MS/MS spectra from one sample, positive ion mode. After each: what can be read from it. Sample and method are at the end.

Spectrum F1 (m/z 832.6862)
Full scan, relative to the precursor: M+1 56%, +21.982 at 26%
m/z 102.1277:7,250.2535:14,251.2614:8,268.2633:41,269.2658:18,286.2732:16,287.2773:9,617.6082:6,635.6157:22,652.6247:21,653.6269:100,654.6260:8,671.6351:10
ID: Composition C47H94NO10+; not identified further. This scan alone may not settle the call. Elutes at 16.9 min. Energy setting: 30.

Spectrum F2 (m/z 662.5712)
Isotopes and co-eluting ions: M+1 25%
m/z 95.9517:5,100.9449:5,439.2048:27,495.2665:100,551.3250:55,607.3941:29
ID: Composition C41H76NO5+; not identified further. Much of the strong signal is not assigned to this ion. Elutes at 16.9 min. Energy setting: 30.

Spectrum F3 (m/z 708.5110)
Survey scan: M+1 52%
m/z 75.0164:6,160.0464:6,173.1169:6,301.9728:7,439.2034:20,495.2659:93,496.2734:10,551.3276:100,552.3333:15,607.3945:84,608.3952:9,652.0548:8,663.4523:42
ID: Precursor loses C2H7N to 663.4523. By mass alone: 173.1169 C9H17O3+. Elutes at 16.9 min. Energy setting: 30.

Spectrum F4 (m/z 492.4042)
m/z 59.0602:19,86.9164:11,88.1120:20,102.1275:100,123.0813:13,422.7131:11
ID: Tentative composition C30H54NO4+. (p = 0.65) The spectrum may be mixed. Elutes at 16.9 min. Energy setting: 30.
Peaks: 102.1275: C6H16N+ | 88.1120: C5H14N+

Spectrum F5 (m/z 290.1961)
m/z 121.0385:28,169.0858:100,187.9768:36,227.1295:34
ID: Tentative composition C14H28NO5+. This scan alone may not settle the call. Much of the strong signal is not assigned to this ion. The spectrum may be mixed. Elutes at 16.9 min. Energy setting: 30.

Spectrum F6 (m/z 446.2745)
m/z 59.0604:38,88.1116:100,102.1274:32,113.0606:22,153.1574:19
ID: By mass alone: 102.1274 C6H16N+, 88.1116 C5H14N+, 59.0604 C2H7N2+. The spectrum may be mixed. Elutes at 16.9 min. Energy setting: 30.

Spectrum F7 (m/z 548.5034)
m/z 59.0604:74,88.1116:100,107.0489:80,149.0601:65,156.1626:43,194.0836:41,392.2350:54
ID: Composition C35H66NO3+; not identified further. Class: Fatty Acyls. This scan alone may not settle the call. (p = 0.97) The spectrum may be mixed. Elutes at 16.9 min. Energy setting: 30.
Peaks: 149.0601: C9H9O2+ | 107.0489: C7H7O+

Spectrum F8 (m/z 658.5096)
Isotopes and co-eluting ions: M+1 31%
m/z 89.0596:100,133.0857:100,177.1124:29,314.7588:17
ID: Likely formula C33H68O11 ([M+NH4]+, ion C33H72NO11+). Class: Organooxygen compounds. (p = 0.84). Elutes at 16.9 min. Energy setting: 30.
Ranked candidates for C33H68O11 [M+NH4]+: C13-Alcohol-10-ethoxylate, CCCCCCCCCCCCCOCCOCCOCCOCCOCCOCCOCCOCCOCCOCCO, p=0.22 | none of these, p=0.78
Peaks: 177.1124: C8H17O4+ | 133.0857: C6H13O3+ | 89.0596: C4H9O2+

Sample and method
Source: Caenorhabditis elegans
Mass spectrometer: Thermo Orbitrap ID-X Tribrid
Medium: NGM plates with OP50, 51 mM NaCl
Material: whole worms (day 1 adults)
Genotype: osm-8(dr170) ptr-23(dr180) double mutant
Time: day 1 adult
Method: positive mode lipidomics, C18
Sample: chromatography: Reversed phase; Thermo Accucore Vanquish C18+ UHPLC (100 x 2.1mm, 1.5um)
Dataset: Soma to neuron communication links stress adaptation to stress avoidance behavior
